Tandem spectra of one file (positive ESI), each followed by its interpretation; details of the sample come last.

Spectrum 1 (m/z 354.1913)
strong (>30%): 354.1909 [C18H28NO6+ (precursor)] 294.1700 [C16H24NO4+ (loss of C2H4O2)] 322.1287 336.1444 337.1278
medium (5-30%): 262.1436 [C15H20NO3+ (loss of C3H8O3)] 294.1334 [C15H20NO5+ (loss of C3H8O)] 319.1175 337.1646 [C18H25O6+ (loss of NH3)] 304.1178
-> Best ion formula, uncertain: C18H28NO6+. Confidence 0.72. Retention time: 302 s.

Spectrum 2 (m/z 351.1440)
strong (>30%): 279.9456 290.9614
medium (5-30%): 351.1438 [C18H23O7+ (precursor)] 273.1118 [C16H17O4+ (loss of C2H6O3)] 245.1169 [C15H17O3+ (loss of C3H6O4)] 231.1010 [C14H15O3+ (loss of C4H8O4)] 333.1328 [C18H21O6+ (loss of H2O)] 305.1379 [C17H21O5+ (loss of CH2O2)] 291.1220 [C16H19O5+ (loss of C2H4O2)] 261.9351
-> Ion C18H23O7+, likely [M+H]+ of C18H22O7; structure open. Confidence 0.91. Retention time: 308 s.

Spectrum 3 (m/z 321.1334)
strong (>30%): 321.1330 [C17H21O6+ (precursor)] 164.0704 215.1065 [C14H15O2+ (loss of C3H6O4)] 201.0907 [C13H13O2+ (loss of C4H8O4)] 243.1012 [C15H15O3+ (loss of C2H6O3)] 261.1118 [C15H17O4+ (loss of C2H4O2)] 173.0959 [C12H13O+ (loss of C5H8O5)] 275.1275 [C16H19O4+ (loss of CH2O2)] 303.1225 [C17H19O5+ (loss of H2O)] 187.1115 [C13H15O+ (loss of C4H6O5)]
-> The ion is C17H21O6+. Confidence 1.00. Retention time: 311 s.

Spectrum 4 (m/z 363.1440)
strong (>30%): 363.1442 [C19H23O7+ (precursor)] 345.1336 257.1169 [C16H17O3+ (loss of C3H6O4)] 285.1120 [C17H17O4+ (loss of C2H6O3)] 317.1383 [C18H21O5+ (loss of CH2O2)] 331.1284 243.1013 [C15H15O3+ (loss of C4H8O4)] 303.1227 [C17H19O5+ (loss of C2H4O2)]
medium (5-30%): 215.1063 [C14H15O2+ (loss of C5H8O5)] 299.1277 [C18H19O4+ (loss of CH2O2 + H2O)]
-> Ion C19H23O7+, likely [M+H]+ of C19H22O7; structure open. Confidence 0.94. Retention time: 311 s.
Ranked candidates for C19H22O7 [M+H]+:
- Nagilactone C, CC(C)c1oc(=O)cc2c1C(O)C1OC(=O)C3(C)C(O)C4OC4C2(C)C13, p=11%
- none of these, p=89%

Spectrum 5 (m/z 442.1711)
strong (>30%): 409.1490 391.1388 427.1593 377.1230 [C19H21O8+ (loss of CH7NO2)] 395.1334 [C19H23O9+ (loss of CH5NO)] 381.1543 [C19H25O8+ (loss of CH3NO2)] 363.1436 [C19H23O7+ (loss of CH5NO3)] 349.1283 [C18H21O7+ (loss of C2H7NO3)]
medium (5-30%): 331.1176 [C18H19O6+ (loss of C2H9NO4)] 409.1853
-> Best ion formula, uncertain: C20H28NO10+. Confidence 0.51. Retention time: 312 s.

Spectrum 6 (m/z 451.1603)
strong (>30%): 451.1613 [C22H27O10+ (precursor)] 433.1512
medium (5-30%): 419.1421 373.1278 [C20H21O7+ (loss of C2H6O3)] 313.1069 [C18H17O5+ (loss of C4H10O5)] 415.1389 [C22H23O8+ (loss of 2 H2O)] 419.1808 341.1016 [C19H17O6+ (loss of C3H10O4)] 405.1552 387.1446
-> The ion is C22H27O10+. Confidence 0.98. Retention time: 313 s.

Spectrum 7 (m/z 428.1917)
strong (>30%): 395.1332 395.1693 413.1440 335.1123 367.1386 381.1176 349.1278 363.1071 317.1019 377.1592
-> Ion C20H30NO9+, likely [M+NH4]+ of C20H26O9; structure open. Retention time: 314 s.

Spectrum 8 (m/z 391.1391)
strong (>30%): 391.1393 [C20H23O8+ (precursor)]
medium (5-30%): 285.1118 [C17H17O4+ (loss of C3H6O4)] 373.1653 373.1281 [C20H21O7+ (loss of H2O)] 345.1332 [C19H21O6+ (loss of CH2O2)] 111.0437 [C6H7O2+] 313.1431 [C19H21O4+ (loss of CH2O4)] 331.1176 [C18H19O6+ (loss of C2H4O2)] 313.1068 [C18H17O5+ (loss of C2H6O3)] 267.1015 [C17H15O3+ (loss of C3H8O5)]
-> Ion C20H23O8+, likely [M+H]+ of C20H22O8; structure open. Confidence 0.86. Retention time: 316 s.
Ranked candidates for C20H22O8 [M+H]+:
- COC(=O)C(C)c1oc(=O)cc2c1CC1OC(=O)C3(C)C(O)C4OC4C2(C)C13, p=22%
- none of these, p=78%

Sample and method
Instrument: Orbitrap Fusion Lumos
Run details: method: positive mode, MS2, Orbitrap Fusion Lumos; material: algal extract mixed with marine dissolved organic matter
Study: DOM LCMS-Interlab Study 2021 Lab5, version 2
